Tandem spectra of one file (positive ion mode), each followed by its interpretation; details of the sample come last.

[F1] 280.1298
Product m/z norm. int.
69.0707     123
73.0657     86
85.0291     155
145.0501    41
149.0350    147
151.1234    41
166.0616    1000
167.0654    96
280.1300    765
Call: Ion C13H18N3O4+, likely [M]+ of C13H18N3O4; structure open. Observed at 175 s.
Structure candidates for C13H18N3O4 [M]+, most likely first: NC(=O)c1cc(C(N)=O)c[n+](CCCCCC(=O)O)c1 (in silico), p=0.15 | something else, p=0.85
Annotated peaks: 69.0707: C5H9+ | 73.0657: C4H9O+ | 85.0291: C4H5O2+ (C9H13N3O2 lost) | 145.0501: C6H9O4+ (C7H9N3 lost) | 149.0350: C7H5N2O2+ (C6H13NO2 lost) | 151.1234: C9H15N2+ (C4H3NO4 lost) | 166.0616: C7H8N3O2+ (C6H10O2 lost) | 280.1300: C13H18N3O4+ precursor

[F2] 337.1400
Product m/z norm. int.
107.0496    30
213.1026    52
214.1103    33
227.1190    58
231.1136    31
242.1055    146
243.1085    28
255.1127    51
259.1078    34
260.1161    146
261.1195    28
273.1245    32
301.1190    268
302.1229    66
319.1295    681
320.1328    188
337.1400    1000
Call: Ion C16H21N2O6+, likely [M+H]+ of C16H20N2O6; structure open. Observed at 175 s.

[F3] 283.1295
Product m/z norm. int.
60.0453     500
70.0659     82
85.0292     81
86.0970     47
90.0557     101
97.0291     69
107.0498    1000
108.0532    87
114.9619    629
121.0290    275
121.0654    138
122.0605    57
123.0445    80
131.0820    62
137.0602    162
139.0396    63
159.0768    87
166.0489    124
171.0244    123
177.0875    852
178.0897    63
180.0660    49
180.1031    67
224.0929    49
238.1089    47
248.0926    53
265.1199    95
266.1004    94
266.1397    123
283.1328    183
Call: Ion C13H19N2O5+, likely [M+H]+ of C13H18N2O5; structure open. Likely class: Carboxylic acids and derivatives. Observed at 175 s.
Annotated peaks: 60.0453: C2H6NO+ | 70.0659: C4H8N+ | 85.0292: C4H5O2+ (C9H14N2O3 lost) | 86.0970: C5H12N+ (C8H7NO5 lost) | 90.0557: C3H8NO2+ (C10H11NO3 lost) | 97.0291: C5H5O2+ (C8H14N2O3 lost) | 107.0498: C7H7O+ (C6H12N2O4 lost) | 121.0290: C7H5O2+ (C6H14N2O3 lost) | 121.0654: C8H9O+ (C5H10N2O4 lost) | 122.0605: C7H8NO+ (C6H11NO4 lost) | 123.0445: C7H7O2+ (C6H12N2O3 lost) | 131.0820: C5H11N2O2+ (C8H8O3 lost) | 137.0602: C8H9O2+ (C5H10N2O3 lost) | 139.0396: C7H7O3+ (C6H12N2O2 lost) | 159.0768: C6H11N2O3+ (C7H8O2 lost) | 177.0875: C6H13N2O4+ (C7H6O lost) | 180.0660: C9H10NO3+ (C4H9NO2 lost) | 180.1031: C10H14NO2+ (C3H5NO3 lost) | 224.0929: C11H14NO4+ (C2H5NO lost) | 238.1089: C12H16NO4+ (CH3NO lost) | 248.0926: C13H14NO4+ (H2O + NH3 lost) | 265.1199: C13H17N2O4+ (H2O lost) | 283.1328: C13H19N2O5+ precursor

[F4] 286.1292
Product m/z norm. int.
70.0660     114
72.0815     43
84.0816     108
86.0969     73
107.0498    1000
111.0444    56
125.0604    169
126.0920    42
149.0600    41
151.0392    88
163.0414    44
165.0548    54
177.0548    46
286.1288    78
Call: Ion C13H20NO6+, likely [M+H]+ of C13H19NO6; structure open. Observed at 177 s.
Structure candidates for C13H19NO6 [M+H]+, most likely first: NCc1ccccc1OC1OC(CO)C(O)C(O)C1O, p=0.25 | something else, p=0.75
Annotated peaks: 70.0660: C4H8N+ | 72.0815: C4H10N+ | 84.0816: C5H10N+ | 86.0969: C5H12N+ | 107.0498: C7H7O+ (C6H13NO5 lost) | 111.0444: C6H7O2+ (C7H13NO4 lost) | 125.0604: C7H9O2+ (C6H11NO4 lost) | 126.0920: C7H12NO+ (C6H8O5 lost) | 149.0600: C9H9O2+ (C4H11NO4 lost) | 151.0392: C8H7O3+ (C5H13NO3 lost) | 165.0548: C9H9O3+ (C4H11NO3 lost) | 177.0548: C10H9O3+ (C3H11NO3 lost) | 286.1288: C13H20NO6+ precursor

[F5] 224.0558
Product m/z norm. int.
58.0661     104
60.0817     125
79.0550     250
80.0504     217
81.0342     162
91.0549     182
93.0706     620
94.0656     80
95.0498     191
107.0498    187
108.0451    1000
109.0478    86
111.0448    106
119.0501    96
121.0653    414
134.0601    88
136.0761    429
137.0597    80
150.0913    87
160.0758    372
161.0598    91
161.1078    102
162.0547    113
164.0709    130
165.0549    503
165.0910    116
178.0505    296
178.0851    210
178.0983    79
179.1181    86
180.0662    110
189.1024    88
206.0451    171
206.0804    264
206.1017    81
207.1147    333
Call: Ion C10H10NO5+, likely [M+H]+ of C10H9NO5; structure open. Observed at 178 s.
Annotated peaks: 79.0550: C6H7+ (C4H3NO5 lost) | 80.0504: C5H6N+ (C5H4O5 lost) | 81.0342: C5H5O+ (C5H5NO4 lost) | 91.0549: C7H7+ (C3H3NO5 lost) | 93.0706: C7H9+ (C3HNO5 lost) | 94.0656: C6H8N+ (C4H2O5 lost) | 95.0498: C6H7O+ (C4H3NO4 lost) | 107.0498: C7H7O+ (C3H3NO4 lost) | 108.0451: C6H6NO+ (C4H4O4 lost) | 111.0448: C6H7O2+ (C4H3NO3 lost) | 119.0501: C8H7O+ (C2H3NO4 lost) | 121.0653: C8H9O+ (C2HNO4 lost) | 134.0601: C8H8NO+ (C2H2O4 lost) | 136.0761: C8H10NO+ (C2O4 lost) | 137.0597: C8H9O2+ (C2HNO3 lost) | 165.0549: C9H9O3+ (CHNO2 lost) | 178.0505: C9H8NO3+ (CH2O2 lost) | 180.0662: C9H10NO3+ (CO2 lost) | 206.0451: C10H8NO4+ (H2O lost)

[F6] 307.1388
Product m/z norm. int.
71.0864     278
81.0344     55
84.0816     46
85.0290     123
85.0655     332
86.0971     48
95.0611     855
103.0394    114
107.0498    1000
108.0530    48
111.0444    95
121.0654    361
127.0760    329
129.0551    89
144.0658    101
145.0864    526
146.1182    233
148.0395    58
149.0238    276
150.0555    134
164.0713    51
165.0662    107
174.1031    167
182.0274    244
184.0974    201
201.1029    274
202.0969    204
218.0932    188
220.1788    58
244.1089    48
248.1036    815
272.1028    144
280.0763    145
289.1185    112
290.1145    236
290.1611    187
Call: Mass differences fit NH3 to 290.1145, H2O + NH3 to 272.1028, C6H10O5 to 145.0864, C6H12O6 to 127.0760. Small ions: 174.1031 C10H12N3+, 146.1182 C7H16NO2+, 145.0864 C7H13O3+, 144.0658 C6H10NO3+, 129.0551 C6H9O3+, 127.0760 C7H11O2+, 121.0654 C8H9O+, 111.0444 C6H7O2+, 107.0498 C7H7O+, 103.0394 C4H7O3+, 95.0611 C5H7N2+, 85.0655 C5H9O+, 85.0290 C4H5O2+, 81.0344 C5H5O+, 71.0864 C5H11+. Formula: undetermined. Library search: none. Observed at 179 s.

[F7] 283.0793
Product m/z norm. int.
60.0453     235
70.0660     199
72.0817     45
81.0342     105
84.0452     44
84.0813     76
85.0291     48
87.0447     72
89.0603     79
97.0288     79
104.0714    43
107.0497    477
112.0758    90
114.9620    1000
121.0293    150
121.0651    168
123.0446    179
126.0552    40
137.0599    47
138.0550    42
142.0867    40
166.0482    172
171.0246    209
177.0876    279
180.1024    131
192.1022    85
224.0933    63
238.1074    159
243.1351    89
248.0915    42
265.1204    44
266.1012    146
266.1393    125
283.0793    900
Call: Small ions: 123.0446 C7H7O2+, 121.0651 C8H9O+, 112.0758 C6H10NO+, 107.0497 C7H7O+, 97.0288 C5H5O2+, 89.0603 C4H9O2+, 87.0447 C4H7O2+, 81.0342 C5H5O+, 70.0660 C4H8N+. Formula: undetermined. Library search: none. Observed at 179 s.

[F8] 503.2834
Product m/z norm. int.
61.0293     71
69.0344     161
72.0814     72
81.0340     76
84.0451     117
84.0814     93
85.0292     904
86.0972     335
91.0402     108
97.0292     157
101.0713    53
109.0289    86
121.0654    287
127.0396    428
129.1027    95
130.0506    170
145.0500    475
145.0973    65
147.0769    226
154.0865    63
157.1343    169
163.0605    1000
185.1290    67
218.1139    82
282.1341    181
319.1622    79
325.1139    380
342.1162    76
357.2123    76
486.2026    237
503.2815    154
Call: Small ions: 157.1343 C8H17N2O+, 147.0769 C5H11N2O3+, 130.0506 C5H8NO3+, 129.1027 C6H13N2O+, 127.0396 C6H7O3+, 121.0654 C8H9O+, 109.0289 C6H5O2+, 101.0713 C4H9N2O+, 97.0292 C5H5O2+, 86.0972 C5H12N+, 85.0292 C4H5O2+, 84.0814 C5H10N+, 84.0451 C4H6NO+, 81.0340 C5H5O+, 72.0814 C4H10N+, 69.0344 C4H5O+. Formula: undetermined. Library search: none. Observed at 180 s.

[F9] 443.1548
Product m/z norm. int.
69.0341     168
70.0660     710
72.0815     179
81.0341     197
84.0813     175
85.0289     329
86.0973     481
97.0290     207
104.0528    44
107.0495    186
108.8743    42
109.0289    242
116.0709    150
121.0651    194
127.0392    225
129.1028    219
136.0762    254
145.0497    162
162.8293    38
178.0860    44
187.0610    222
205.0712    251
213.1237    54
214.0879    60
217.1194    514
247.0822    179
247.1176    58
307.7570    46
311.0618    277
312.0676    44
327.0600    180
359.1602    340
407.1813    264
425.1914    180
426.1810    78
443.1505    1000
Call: Small ions: 136.0762 C8H10NO+, 129.1028 C6H13N2O+, 127.0392 C6H7O3+, 121.0651 C8H9O+, 116.0709 C5H10NO2+, 109.0289 C6H5O2+, 107.0495 C7H7O+, 97.0290 C5H5O2+, 86.0973 C5H12N+, 85.0289 C4H5O2+, 84.0813 C5H10N+, 81.0341 C5H5O+, 72.0815 C4H10N+, 70.0660 C4H8N+, 69.0341 C4H5O+. Formula: undetermined. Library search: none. Observed at 180 s.

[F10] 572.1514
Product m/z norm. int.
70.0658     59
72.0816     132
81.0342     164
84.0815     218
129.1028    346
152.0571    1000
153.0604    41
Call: Tentatively Cc1cn(C2CC(O)C(COP(=O)(O)OC3CC(n4cnc5c(=O)[nH]c(N)nc54)OC3CO)O2)c(=O)[nH]c1=O or a related isomer (C20H26N7O11P, [M+H]+). Observed at 180 s.
Structure candidates for C20H26N7O11P [M+H]+, most likely first: Cc1cn(C2CC(O)C(COP(=O)(O)OC3CC(n4cnc5c(=O)[nH]c(N)nc54)OC3CO)O2)c(=O)[nH]c1=O, p=0.14 | Cc1cn(C2CC(OP(=O)(O)OCC3OC(n4cnc5c(=O)[nH]c(N)nc54)CC3O)C(CO)O2)c(=O)[nH]c1=O, p=0.13 | something else, p=0.73
Annotated peaks: 70.0658: C4H8N+ | 72.0816: C4H10N+ | 81.0342: C5H5O+ | 84.0815: C5H10N+ | 129.1028: C6H13N2O+

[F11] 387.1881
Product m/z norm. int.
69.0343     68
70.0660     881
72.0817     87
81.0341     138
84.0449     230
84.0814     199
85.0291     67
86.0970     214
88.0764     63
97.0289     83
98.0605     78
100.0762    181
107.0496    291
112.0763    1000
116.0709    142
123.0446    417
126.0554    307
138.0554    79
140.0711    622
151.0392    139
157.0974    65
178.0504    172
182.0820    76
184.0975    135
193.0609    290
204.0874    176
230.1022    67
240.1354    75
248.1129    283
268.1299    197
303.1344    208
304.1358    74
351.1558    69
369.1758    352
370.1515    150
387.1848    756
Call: Candidate ion formulas, none certain: C16H27N4O7+ (score 0.66, explains 82%). If right, neutral C16H26N4O7, [M+H]+. Under C16H27N4O7+: fragment formulas: 268.1299 C12H18N3O4+, 240.1354 C11H18N3O3+, 204.0874 C8H14NO5+, 193.0609 C9H9N2O3+, 184.0975 C9H14NO3+, 182.0820 C9H12NO3+, 178.0504 C9H8NO3+, 157.0974 C7H13N2O2+, 151.0392 C8H7O3+, 140.0711 C7H10NO2+, 138.0554 C7H8NO2+, 126.0554 C6H8NO2+, 123.0446 C7H7O2+, 116.0709 C5H10NO2+, 112.0763 C6H10NO+, 107.0496 C7H7O+, 100.0762 C5H10NO+, 98.0605 C5H8NO+, 97.0289 C5H5O2+, 88.0764 C4H10NO+, 86.0970 C5H12N+, 85.0291 C4H5O2+, 84.0814 C5H10N+, 84.0449 C4H6NO+, 81.0341 C5H5O+, 72.0817 C4H10N+, 70.0660 C4H8N+, 69.0343 C4H5O+. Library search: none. Observed at 180 s.

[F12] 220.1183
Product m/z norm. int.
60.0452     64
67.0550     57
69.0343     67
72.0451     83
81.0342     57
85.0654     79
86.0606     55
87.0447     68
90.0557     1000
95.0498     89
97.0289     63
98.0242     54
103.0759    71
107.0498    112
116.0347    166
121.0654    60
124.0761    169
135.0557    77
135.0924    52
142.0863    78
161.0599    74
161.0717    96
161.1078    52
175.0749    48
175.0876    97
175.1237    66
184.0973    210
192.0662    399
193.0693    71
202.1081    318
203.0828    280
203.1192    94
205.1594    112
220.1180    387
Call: Tentatively pantothenic acid, CC(C)(CO)C(O)C(=O)NCCC(=O)O (C9H17NO5, [M+H]+). Observed at 181 s.
Structure candidates for C9H17NO5 [M+H]+, most likely first: pantothenic acid, CC(C)(CO)C(O)C(=O)NCCC(=O)O, p=0.56 | something else, p=0.44
Annotated peaks: 60.0452: C2H6NO+ (C7H12O4 lost) | 67.0550: C5H7+ (C4H11NO5 lost) | 69.0343: C4H5O+ (C5H13NO4 lost) | 72.0451: C3H6NO+ (C6H12O4 lost) | 81.0342: C5H5O+ (C4H13NO4 lost) | 85.0654: C5H9O+ (C4H9NO4 lost) | 86.0606: C4H8NO+ (C5H10O4 lost) | 87.0447: C4H7O2+ (C5H11NO3 lost) | 90.0557: C3H8NO2+ (C6H10O3 lost) | 95.0498: C6H7O+ (C3H11NO4 lost) | 97.0289: C5H5O2+ (C4H13NO3 lost) | 98.0242: C4H4NO2+ (C5H14O3 lost) | 103.0759: C5H11O2+ (C4H7NO3 lost) | 107.0498: C7H7O+ (C2H11NO4 lost) | 116.0347: C4H6NO3+ (C5H12O2 lost) | 121.0654: C8H9O+ (CH9NO4 lost) | 124.0761: C7H10NO+ (C2H8O4 lost) | 142.0863: C7H12NO2+ (C2H6O3 lost) | 184.0973: C9H14NO3+ (2 H2O lost) | 202.1081: C9H16NO4+ (H2O lost) | 220.1180: C9H18NO5+ precursor

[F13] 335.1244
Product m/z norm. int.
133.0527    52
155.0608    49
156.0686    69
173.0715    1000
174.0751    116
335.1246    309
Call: Tentatively OCC1OC(ON=Cc2ccnc3ccccc23)C(O)C(O)C1O or a related isomer (C16H18N2O6, [M+H]+). Observed at 181 s.
Structure candidates for C16H18N2O6 [M+H]+, most likely first: OCC1OC(ON=Cc2ccnc3ccccc23)C(O)C(O)C1O, p=0.28 | OCC1OC(ON=Cc2ccc3ccccc3n2)C(O)C(O)C1O, p=0.05 | something else, p=0.67
Annotated peaks: 155.0608: C10H7N2+ (C6H12O6 lost) | 173.0715: C10H9N2O+ (C6H10O5 lost) | 335.1246: C16H19N2O6+ precursor

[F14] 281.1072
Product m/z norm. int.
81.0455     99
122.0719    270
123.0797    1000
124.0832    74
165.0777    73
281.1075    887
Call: Ion C12H17N4O2S+, likely [M+H]+ of C12H16N4O2S; structure open. Observed at 181 s.
Structure candidates for C12H16N4O2S [M+H]+, most likely first: Cc1ncc(Cn2c(C)c(CCO)sc2=O)c(N)n1, p=0.62 | something else, p=0.38
Annotated peaks: 81.0455: C4H5N2+ | 122.0719: C6H8N3+ (C6H9NO2S lost) | 123.0797: C6H9N3+• | 165.0777: C7H9N4O+ (C5H8OS lost) | 281.1075: C12H17N4O2S+ precursor

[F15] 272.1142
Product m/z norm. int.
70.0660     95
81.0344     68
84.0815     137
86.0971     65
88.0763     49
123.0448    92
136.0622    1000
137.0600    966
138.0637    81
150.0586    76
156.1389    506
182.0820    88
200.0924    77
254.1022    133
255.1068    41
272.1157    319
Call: Ion formula C12H18NO6+; adduct and structure open. This ion alone may not settle the call. Observed at 182 s.
Annotated peaks: 70.0660: C4H8N+ | 81.0344: C5H5O+ (C7H13NO5 lost) | 84.0815: C5H10N+ (C7H8O6 lost) | 86.0971: C5H12N+ (C7H6O6 lost) | 88.0763: C4H10NO+ (C8H8O5 lost) | 123.0448: C7H7O2+ (C5H11NO4 lost) | 137.0600: C8H9O2+ (C4H9NO4 lost) | 156.1389: C9H18NO+ (C3O5 lost) | 182.0820: C9H12NO3+ (C3H6O3 lost) | 200.0924: C9H14NO4+ (C3H4O2 lost) | 272.1157: C12H18NO6+ precursor

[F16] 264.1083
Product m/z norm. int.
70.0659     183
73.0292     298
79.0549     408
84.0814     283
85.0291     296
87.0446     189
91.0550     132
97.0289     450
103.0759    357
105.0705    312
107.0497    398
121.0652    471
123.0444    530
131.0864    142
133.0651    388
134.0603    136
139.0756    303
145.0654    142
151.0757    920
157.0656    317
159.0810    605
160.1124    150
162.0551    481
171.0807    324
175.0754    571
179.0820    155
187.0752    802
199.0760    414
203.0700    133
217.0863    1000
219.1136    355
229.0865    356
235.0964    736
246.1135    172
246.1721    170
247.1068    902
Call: Small ions: 103.0759 C5H11O2+, 97.0289 C5H5O2+, 87.0446 C4H7O2+, 85.0291 C4H5O2+, 84.0814 C5H10N+, 73.0292 C3H5O2+, 70.0659 C4H8N+. Formula: undetermined. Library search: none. Observed at 183 s.

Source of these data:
Species: Cyrtopodium glutiniferum
Instrument: Q Exactive Plus
Preparation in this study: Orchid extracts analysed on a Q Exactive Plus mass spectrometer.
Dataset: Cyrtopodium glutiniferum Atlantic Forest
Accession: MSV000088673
